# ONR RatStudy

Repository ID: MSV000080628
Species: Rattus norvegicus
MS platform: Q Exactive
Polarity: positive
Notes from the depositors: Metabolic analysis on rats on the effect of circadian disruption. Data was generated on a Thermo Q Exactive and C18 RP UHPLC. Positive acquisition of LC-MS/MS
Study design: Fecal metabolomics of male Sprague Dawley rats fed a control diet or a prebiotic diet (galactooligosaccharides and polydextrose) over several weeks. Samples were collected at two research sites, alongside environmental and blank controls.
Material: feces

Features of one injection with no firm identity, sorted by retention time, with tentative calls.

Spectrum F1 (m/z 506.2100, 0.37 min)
- Large, above 33% of base peak: 85.0285 [C4H5O2+] / 127.0390 [C6H7O3+]
- Medium, 8-33%: 69.0338 [C4H5O+] / 81.0337 [C5H5O+] / 93.0547 [C3H9O3+] / 97.0284 [C5H5O2+] / 99.0441 [C5H7O2+] / 109.0285 [C6H5O2+] / 111.0440 [C6H7O2+] / 129.0546 [C6H9O3+] / 136.0757 / 145.0495 [C6H9O4+] / 147.0652 [C6H11O4+] / 165.0546 [C9H9O3+] / 165.0759 [C6H13O5+] / 182.0812 [C9H12NO3+] / 183.0861 [C6H15O6+] / 199.0600 [C9H11O5+] / 217.0708 [C9H13O6+] / 235.0810 [C9H15O7+] / 255.1073 [C9H19O8+]
- Small, below 8%: 57.0340 [C3H5O+] / 83.0493 [C5H7O+] / 115.0390 [C5H7O3+] / 128.0424 / 157.0496 [C7H9O4+] / 207.0863 [C8H15O6+] / 327.1279 [C12H23O10+ (C6H13NO5 lost)]
Best ion formula, uncertain: C18H36NO15+. (p = 0.78)

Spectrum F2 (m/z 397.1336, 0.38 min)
- Large, above 33% of base peak: 127.0390 [C6H7O3+]
- Medium, 8-33%: 69.0338 [C4H5O+] / 81.0337 [C5H5O+] / 85.0285 [C4H5O2+] / 97.0285 [C5H5O2+] / 99.0441 [C5H7O2+] / 109.0285 [C6H5O2+] / 115.0390 [C5H7O3+] / 157.0497 [C7H9O4+] / 175.0601 [C7H11O5+] / 199.0600 [C9H11O5+ (C6H14O7 lost)]
- Small, below 8%: 71.0494 / 73.0287 / 83.0493 / 86.0965 / 95.0491 / 103.0390 / 111.0440 [C6H7O2+] / 128.0424 / 132.1020 / 138.0549 / 139.0390 / 145.0496 [C6H9O4+] / 169.0495 [C8H9O4+] / 181.0496 / 187.0600 [C8H11O5+] / 204.0868 / 217.0708 [C9H13O6+ (C6H12O6 lost)]
C15H25O12+; most likely C15H24O12 as [M+H]+. No structure assigned. (p = 0.71)

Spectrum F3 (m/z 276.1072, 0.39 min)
- Large, above 33% of base peak: 138.0550 [C7H8NO2+ (C4H10O5 lost)]
- Medium, 8-33%: 84.0445 [C4H6NO+ (C7H12O6 lost)] / 126.0550 [C6H8NO2+ (C5H10O5 lost)] / 139.0585 / 144.0656 [C6H10NO3+ (C5H8O4 lost)] / 168.0656 [C8H10NO3+ (C3H8O4 lost)] / 186.0761 [C8H12NO4+ (C3H6O3 lost)]
- Small, below 8%: 60.0448 / 70.0654 / 72.0811 / 81.0337 / 84.0809 / 86.0966 / 96.0444 [C5H6NO+ (C6H12O6 lost)] / 97.0284 / 98.0601 [C5H8NO+ (C6H10O6 lost)] / 109.0285 / 125.0709 / 127.0390 / 127.0584 / 129.1022 / 142.0323 / 145.0695 / 159.1130 / 169.0689 / 173.1288 / 187.0800 / 276.1066 [precursor]
Likely N-Acetylmuramic Acid, CC(=O)NC1C(O)OC(CO)C(O)C1OC(C)C(=O)O (C11H19NO8, [M+H-H2O]+). Likely class: Organooxygen compounds. (p = 0.77).
Structure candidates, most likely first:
- N-Acetylmuramic Acid, CC(=O)NC1C(O)OC(CO)C(O)C1OC(C)C(=O)O as [M+H-H2O]+, p=0.77
- CC(O)=NC1C2OCC(O2)C(O)C1OC(C)C(=O)O as [M+H]+, p=0.13
- not listed, p=0.10

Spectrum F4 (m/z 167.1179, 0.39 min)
- Large, above 33% of base peak: 167.1179 [precursor]
- Medium, 8-33%: 123.0916 [C7H11N2+ (C2H4O lost)] / 159.0716
- Small, below 8%: 84.0809 / 84.9598 / 86.0966 / 102.9702 / 124.0951 / 130.9819 / 136.0688 / 140.0341 / 144.9974 / 150.0550 / 160.0506
Best ion formula, uncertain: C9H15N2O+. (p = 0.82)

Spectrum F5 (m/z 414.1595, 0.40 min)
- Large, above 33% of base peak: 127.0390 [C6H7O3+]
- Medium, 8-33%: 69.0338 [C4H5O+] / 81.0337 [C5H5O+] / 85.0285 [C4H5O2+] / 86.0965 / 97.0285 [C5H5O2+] / 99.0441 [C5H7O2+] / 109.0284 [C6H5O2+] / 115.0390 [C5H7O3+] / 132.1020 / 145.0496 [C6H9O4+] / 157.0497 [C7H9O4+] / 175.0602 [C7H11O5+] / 199.0601 [C9H11O5+] / 217.0707 [C9H13O6+ (C6H15NO6 lost)]
- Small, below 8%: 70.0655 / 84.0808 / 103.0391 / 111.0441 [C6H7O2+] / 128.0423 / 133.1055 / 139.0390 / 147.0653 [C6H11O4+] / 169.0496 [C8H9O4+] / 181.0497 / 187.0599 [C8H11O5+] / 235.0811 [C9H15O7+ (C6H13NO5 lost)] / 361.1121
C15H28NO12+; most likely C15H24O12 as [M+NH4]+. No structure assigned. (p = 0.80)

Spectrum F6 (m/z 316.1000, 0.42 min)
- Large, above 33% of base peak: 86.0966 [C5H12N+] / 157.1337 / 316.0998 [precursor]
- Medium, 8-33%: 70.0655 [C4H8N+] / 72.0811 [C4H10N+] / 84.0809 [C5H10N+] / 102.0373 / 112.0870 / 129.1023 / 130.0499 [C5H8NO3+ (C6H11NaO5 lost)] / 133.0608 / 143.1178 / 147.0765 / 149.0597 [C9H9O2+ (C2H10NNaO6 lost)] / 185.1288 / 187.0901 / 226.0688 [C8H13NNaO5+ (C3H6O3 lost)] / 244.0793 [C8H15NNaO6+ (C3H4O2 lost)]
- Small, below 8%: 84.0447 [C4H6NO+] / 86.0602 [C4H8NO+] / 87.0555 / 90.0552 [C3H8NO2+] / 116.0707 [C5H10NO2+] / 123.0549 / 130.0863 [C6H12NO2+ (C5H7NaO6 lost)] / 168.0654 [C8H10NO3+ (C3H9NaO5 lost)] / 198.0760 [C9H12NO4+ (C2H7NaO4 lost)] / 208.0591 [C8H11NNaO4+ (C3H8O4 lost)]
Tentatively N-Acetylmuramic Acid, CC(=O)NC1C(O)OC(CO)C(O)C1OC(C)C(=O)O (C11H19NO8, [M+Na]+). This ion alone may not settle the call. (p = 0.57)

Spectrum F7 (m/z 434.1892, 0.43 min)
- Large, above 33% of base peak: 169.0972 [C8H13N2O2+] / 434.1892 [precursor]
- Medium, 8-33%: 72.0811 [C4H10N+] / 127.0866 [C6H11N2O+] / 201.0692 / 323.1567 [C12H27N4O2S2+ (C5H5NO2 lost)]
- Small, below 8%: 70.0655 [C4H8N+] / 84.0810 [C5H10N+] / 110.0965 [C7H12N+] / 112.0393 [C5H6NO2+] / 112.1121 [C7H14N+] / 129.1387 [C7H17N2+] / 151.0865 [C8H11N2O+] / 159.0589 [C6H11N2OS+] / 170.1010 / 183.1128 [C9H15N2O2+] / 235.0570 / 240.1705 [C12H22N3O2+ (C5H10N2O2S2 lost)] / 252.0839 / 257.1971 [C12H25N4O2+ (C5H7NO2S2 lost)] / 266.0988 [C9H20N3O2S2+ (C8H12N2O2 lost)] / 272.1421 [C12H22N3O2S+ (C5H10N2O2S lost)] / 289.1691 [C12H25N4O2S+ (C5H7NO2S lost)] / 304.1150 [C12H22N3O2S2+ (C5H10N2O2 lost)] / 306.1298 [C12H24N3O2S2+ (C5H8N2O2 lost)] / 374.1682 [C15H28N5O2S2+ (C2H4O2 lost)] / 392.1788 [C15H30N5O3S2+ (C2H2O lost)] / 416.1788 [C17H30N5O3S2+ (H2O lost)]
C17H32N5O4S2+; most likely C17H31N5O4S2 as [M+H]+. No structure assigned. Likely class: Carboxylic acids and derivatives. (p = 0.87)

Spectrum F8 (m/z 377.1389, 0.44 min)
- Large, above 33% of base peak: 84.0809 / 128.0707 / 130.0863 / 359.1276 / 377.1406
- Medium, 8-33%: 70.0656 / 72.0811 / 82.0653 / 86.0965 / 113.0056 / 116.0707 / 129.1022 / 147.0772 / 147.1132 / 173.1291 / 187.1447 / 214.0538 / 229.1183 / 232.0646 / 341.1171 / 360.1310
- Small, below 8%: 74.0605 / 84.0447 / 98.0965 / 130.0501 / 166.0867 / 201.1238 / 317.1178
Neutral losses: H2O to 359.1276, 2 H2O to 341.1171. Small ions: 130.0501 C5H8NO3+, 116.0707 C5H10NO2+, 98.0965 C6H12N+, 86.0965 C5H12N+, 84.0809 C5H10N+, 84.0447 C4H6NO+, 82.0653 C5H8N+, 74.0605 C3H8NO+, 72.0811 C4H10N+, 70.0656 C4H8N+. Candidate ion formulas, none certain: C15H25N2O7S+, score 0.25. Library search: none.

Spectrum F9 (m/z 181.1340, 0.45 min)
- Large, above 33% of base peak: 123.0917 [C7H11N2+ (C3H6O lost)] / 181.1337 [precursor]
- Medium, 8-33%: 59.0497 [C3H7O+ (C7H10N2 lost)] / 123.0442 / 136.0758 [C8H10NO+ (C2H7N lost)] / 165.0547
- Small, below 8%: 70.0655 [C4H8N+ (C6H9NO lost)] / 72.0812 / 84.0810 [C5H10N+ (C5H7NO lost)] / 86.0966 [C5H12N+ (C5H5NO lost)] / 91.0543 / 99.0439 / 105.0338 / 111.9684 / 119.0493 / 121.0760 / 124.0953 / 129.1025 [C6H13N2O+ (C4H4 lost)] / 130.9820 / 132.0258 / 137.1074 [C8H13N2+ (C2H4O lost)] / 138.0662 / 139.0867 / 147.0439 / 150.0553 / 154.0724 / 158.9772 / 164.0701
Best ion formula, uncertain: C10H17N2O+. A better scan would help confirm this. (p = 0.71)

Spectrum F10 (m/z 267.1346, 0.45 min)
- Large, above 33% of base peak: 101.0598 [C5H9O2+ (C8H10N2O2 lost)] / 167.0816 [C8H11N2O2+ (C5H8O2 lost)] / 208.0605 [C10H10NO4+ (C3H9N lost)] / 223.1443 [C12H19N2O2+ (CO2 lost)] / 267.1335 [precursor]
- Medium, 8-33%: 55.0548 [C4H7+] / 70.0655 [C4H8N+ (C9H11NO4 lost)] / 72.0811 [C4H10N+ (C9H9NO4 lost)] / 83.0493 [C5H7O+ (C8H12N2O3 lost)] / 84.0810 [C5H10N+ (C8H9NO4 lost)] / 86.0966 [C5H12N+ (C8H7NO4 lost)] / 87.0442 [C4H7O2+ (C9H12N2O2 lost)] / 120.0808 [C8H10N+ (C5H9NO4 lost)] / 121.0759 [C7H9N2+ (C6H10O4 lost)] / 123.0917 [C7H11N2+ (C6H8O4 lost)] / 129.1023 [C6H13N2O+ (C7H6O3 lost)] / 144.0656 [C6H10NO3+ (C7H9NO lost)] / 149.0715 [C8H9N2O+ (C5H10O3 lost)] / 152.0567 / 164.0704 [C9H10NO2+ (C4H9NO2 lost)] / 224.1479
- Small, below 8%: 86.0601 [C4H8NO+ (C9H11NO3 lost)] / 135.0918 [C8H11N2+ (C5H8O4 lost)] / 136.0615 [C4H10NO4+ (C9H9N lost)] / 139.0868 [C7H11N2O+ (C6H8O3 lost)] / 150.0551 [C8H8NO2+ (C5H11NO2 lost)] / 181.0979 [C9H13N2O2+ (C4H6O2 lost)] / 209.0642
Best ion formula, uncertain: C13H19N2O4+. This ion alone may not settle the call. (p = 0.83)

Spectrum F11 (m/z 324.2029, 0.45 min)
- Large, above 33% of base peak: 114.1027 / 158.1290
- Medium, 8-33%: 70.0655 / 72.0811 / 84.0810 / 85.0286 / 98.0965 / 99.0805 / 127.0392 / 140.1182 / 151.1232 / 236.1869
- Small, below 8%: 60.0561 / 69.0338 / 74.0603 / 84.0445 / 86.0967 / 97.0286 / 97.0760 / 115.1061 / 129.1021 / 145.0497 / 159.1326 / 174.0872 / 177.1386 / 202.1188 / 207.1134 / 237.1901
Small ions: 151.1232 C9H15N2+, 98.0965 C6H12N+, 86.0967 C5H12N+, 85.0286 C4H5O2+, 84.0810 C5H10N+, 72.0811 C4H10N+, 70.0655 C4H8N+. Candidate ion formulas, none certain: C15H26N5O3+, score 0.27. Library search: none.

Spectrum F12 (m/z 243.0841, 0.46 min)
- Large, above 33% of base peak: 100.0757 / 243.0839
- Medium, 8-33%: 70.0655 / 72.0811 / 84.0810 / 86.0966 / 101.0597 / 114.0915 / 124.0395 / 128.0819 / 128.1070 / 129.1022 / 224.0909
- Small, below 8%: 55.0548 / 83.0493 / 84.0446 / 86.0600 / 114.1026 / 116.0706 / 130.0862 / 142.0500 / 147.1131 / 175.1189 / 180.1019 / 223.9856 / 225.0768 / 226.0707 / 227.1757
Small ions: 84.0810 C5H10N+, 84.0446 C4H6NO+, 72.0811 C4H10N+, 70.0655 C4H8N+, 55.0548 C4H7+. Formula: undetermined. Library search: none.

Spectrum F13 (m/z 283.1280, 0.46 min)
- Large, above 33% of base peak: 283.1287 [precursor]
- Medium, 8-33%: 70.0655 [C4H8N+] / 74.0604 [C3H8NO+] / 84.0810 [C5H10N+ (C8H9NO5 lost)] / 123.0917 [C7H11N2+ (C6H8O5 lost)] / 136.0757 [C8H10NO+ (C5H9NO4 lost)] / 182.0814 [C9H12NO3+ (C4H7NO2 lost)] / 237.1236 [C12H17N2O3+ (CH2O2 lost)] / 239.1393 [C12H19N2O3+ (CO2 lost)] / 265.1177 [C13H17N2O4+ (H2O lost)]
- Small, below 8%: 56.0500 [C3H6N+] / 69.0338 [C4H5O+] / 72.0811 [C4H10N+] / 84.0444 [C4H6NO+ (C9H13NO4 lost)] / 86.0965 [C5H12N+ (C8H7NO5 lost)] / 97.0284 [C5H5O2+ (C8H14N2O3 lost)] / 99.0443 [C5H7O2+ (C8H12N2O3 lost)] / 101.0597 [C5H9O2+ (C8H10N2O3 lost)] / 109.0760 [C6H9N2+ (C7H10O5 lost)] / 115.0392 [C5H7O3+ (C8H12N2O2 lost)] / 120.0806 [C8H10N+ (C5H9NO5 lost)] / 129.1023 [C6H13N2O+ (C7H6O4 lost)] / 130.0866 [C6H12NO2+ (C7H7NO3 lost)] / 135.0916 [C8H11N2+ (C5H8O5 lost)] / 150.1153 [C9H14N2+•] / 165.0547 [C9H9O3+ (C4H10N2O2 lost)] / 167.0817 [C8H11N2O2+ (C5H8O3 lost)] / 179.1176 [C10H15N2O+ (C3H4O4 lost)]
Likely Thr-Tyr, CC(O)C(N)C(=O)NC(Cc1ccc(O)cc1)C(=O)O or a close isomer (C13H18N2O5, [M+H]+). Likely class: Carboxylic acids and derivatives. (p = 0.72).
Structure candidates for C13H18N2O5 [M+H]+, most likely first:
- Thr-Tyr, CC(O)C(N)C(=O)NC(Cc1ccc(O)cc1)C(=O)O, p=0.72
- not listed, p=0.28

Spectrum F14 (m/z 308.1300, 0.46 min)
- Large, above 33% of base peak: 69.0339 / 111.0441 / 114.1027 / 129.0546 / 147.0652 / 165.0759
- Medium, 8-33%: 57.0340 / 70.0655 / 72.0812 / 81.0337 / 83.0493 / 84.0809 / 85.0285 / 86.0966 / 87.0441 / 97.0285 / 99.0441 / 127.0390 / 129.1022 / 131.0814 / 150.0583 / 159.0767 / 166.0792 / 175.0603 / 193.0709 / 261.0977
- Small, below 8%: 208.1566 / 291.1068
Small ions: 87.0441 C4H7O2+, 86.0966 C5H12N+, 85.0285 C4H5O2+, 84.0809 C5H10N+, 81.0337 C5H5O+, 72.0812 C4H10N+, 70.0655 C4H8N+, 69.0339 C4H5O+, 57.0340 C3H5O+. Formula: undetermined. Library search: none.

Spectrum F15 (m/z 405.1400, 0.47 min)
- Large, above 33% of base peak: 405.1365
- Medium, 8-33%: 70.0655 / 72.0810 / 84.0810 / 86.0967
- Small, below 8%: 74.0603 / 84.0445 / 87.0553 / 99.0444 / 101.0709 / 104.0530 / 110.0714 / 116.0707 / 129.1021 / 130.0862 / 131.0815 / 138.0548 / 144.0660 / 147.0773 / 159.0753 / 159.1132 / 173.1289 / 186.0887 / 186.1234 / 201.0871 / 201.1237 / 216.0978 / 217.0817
Small ions: 144.0660 C6H10NO3+, 131.0815 C5H11N2O2+, 116.0707 C5H10NO2+, 101.0709 C4H9N2O+, 99.0444 C5H7O2+, 87.0553 C3H7N2O+, 86.0967 C5H12N+, 84.0810 C5H10N+, 84.0445 C4H6NO+, 74.0603 C3H8NO+, 72.0810 C4H10N+, 70.0655 C4H8N+. Candidate ion formulas, none certain: C18H21N4O7+, score 0.19. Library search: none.

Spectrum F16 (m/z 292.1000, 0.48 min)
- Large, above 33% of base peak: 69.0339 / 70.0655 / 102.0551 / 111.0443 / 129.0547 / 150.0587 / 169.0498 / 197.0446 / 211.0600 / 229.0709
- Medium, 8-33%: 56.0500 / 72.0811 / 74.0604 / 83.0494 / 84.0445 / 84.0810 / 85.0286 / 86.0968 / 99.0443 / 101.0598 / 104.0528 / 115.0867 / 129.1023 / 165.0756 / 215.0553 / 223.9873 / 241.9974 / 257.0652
Small ions: 115.0867 C5H11N2O+, 102.0551 C4H8NO2+, 86.0968 C5H12N+, 85.0286 C4H5O2+, 84.0810 C5H10N+, 84.0445 C4H6NO+, 83.0494 C5H7O+, 74.0604 C3H8NO+, 72.0811 C4H10N+, 70.0655 C4H8N+, 69.0339 C4H5O+, 56.0500 C3H6N+. Formula: undetermined. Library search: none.

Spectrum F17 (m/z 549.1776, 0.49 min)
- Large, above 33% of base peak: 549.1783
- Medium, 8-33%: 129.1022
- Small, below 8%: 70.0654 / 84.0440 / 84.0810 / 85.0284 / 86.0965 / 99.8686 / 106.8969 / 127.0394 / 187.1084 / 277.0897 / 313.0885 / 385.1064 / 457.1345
Small ions: 127.0394 C6H7O3+, 86.0965 C5H12N+, 85.0284 C4H5O2+, 84.0810 C5H10N+, 84.0440 C4H6NO+, 70.0654 C4H8N+. Formula: undetermined. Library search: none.

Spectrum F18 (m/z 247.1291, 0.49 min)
- Large, above 33% of base peak: 72.0811 [C4H10N+ (C6H9NO5 lost)] / 84.0446 [C4H6NO+ (C6H13NO4 lost)] / 118.0863 [C5H12NO2+ (C5H7NO3 lost)]
- Medium, 8-33%: 70.0655 [C4H8N+ (C6H11NO5 lost)] / 84.0810 [C5H10N+ (C5H9NO5 lost)] / 86.0965 [C5H12N+ (C5H7NO5 lost)] / 130.0499 [C5H8NO3+ (C5H11NO2 lost)] / 184.0970 [C9H14NO3+ (CH5NO2 lost)] / 230.1025 [C10H16NO5+ (NH3 lost)] / 247.1300 [precursor]
- Small, below 8%: 55.0547 [C4H7+ (C6H12N2O5 lost)] / 56.9653 / 73.0844 / 74.0604 / 83.0494 [C5H7O+ (C5H12N2O4 lost)] / 111.0443 [C6H7O2+ (C4H12N2O3 lost)] / 119.0901 / 120.0480 / 120.0807 [C8H10N+ (C2H9NO5 lost)] / 129.1023 [C6H13N2O+ (C4H6O4 lost)] / 130.0862 [C6H12NO2+ (C4H7NO3 lost)] / 143.1181 [C7H15N2O+ (C3H4O4 lost)] / 147.1129 [C6H15N2O2+ (C4H4O3 lost)] / 156.1020 [C8H14NO2+ (C2H5NO3 lost)] / 177.9983 / 183.0654 / 223.9870 / 241.9972
Tentatively gamma-glutamylvaline, CC(C)C(NC(=O)CCC(N)C(=O)O)C(=O)O (C10H18N2O5, [M+H]+). Likely class: Carboxylic acids and derivatives. (p = 0.68).
Structure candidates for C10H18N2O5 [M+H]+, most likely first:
- gamma-glutamylvaline, CC(C)C(NC(=O)CCC(N)C(=O)O)C(=O)O, p=0.68
- 2-amino-5-[[(1S)-1-carboxybutyl]amino]-5-oxopentanoic acid, CCCC(NC(=O)CCC(N)C(=O)O)C(=O)O, p=0.04
- not listed, p=0.28

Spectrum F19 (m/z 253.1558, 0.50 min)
- Large, above 33% of base peak: 253.1546 [precursor]
- Medium, 8-33%: 55.0548 [C4H7+ (C9H14N2O3 lost)] / 56.9654 / 70.0655 [C4H8N+ (C9H13NO3 lost)] / 72.0811 [C4H10N+ (C9H11NO3 lost)] / 84.0810 [C5H10N+ (C8H11NO3 lost)] / 86.0966 [C5H12N+ (C8H9NO3 lost)] / 101.0598 [C5H9O2+ (C8H12N2O lost)] / 109.0762 [C6H9N2+ (C7H12O3 lost)] / 120.0808 [C8H10N+ (C5H11NO3 lost)] / 123.0917 [C7H11N2+ (C6H10O3 lost)] / 129.1024 [C6H13N2O+ (C7H8O2 lost)] / 135.0916 [C8H11N2+ (C5H10O3 lost)] / 136.0757 [C8H10NO+ (C5H11NO2 lost)] / 153.1023 [C8H13N2O+ (C5H8O2 lost)] / 165.0549 [C9H9O3+ (C4H12N2 lost)] / 182.0813 [C9H12NO3+ (C4H9N lost)] / 195.1127 [C10H15N2O2+ (C3H6O lost)] / 209.1285 [C11H17N2O2+ (C2H4O lost)] / 223.9869 / 236.1280 [C13H18NO3+ (NH3 lost)] / 241.9974
- Small, below 8%: 83.0495 [C5H7O+ (C8H14N2O2 lost)] / 149.1074 [C9H13N2+ (C4H8O3 lost)] / 195.0766 [C9H11N2O3+ (C4H10 lost)] / 208.0606 / 218.1176 [C13H16NO2+ (H2O + NH3 lost)] / 236.0887
Tentatively NCCCCNC(Cc1ccc(O)cc1)C(=O)O (C13H20N2O3, [M+H]+). (p = 0.67).
Structure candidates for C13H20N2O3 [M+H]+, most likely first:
- NCCCCNC(Cc1ccc(O)cc1)C(=O)O, p=0.67
- not listed, p=0.33
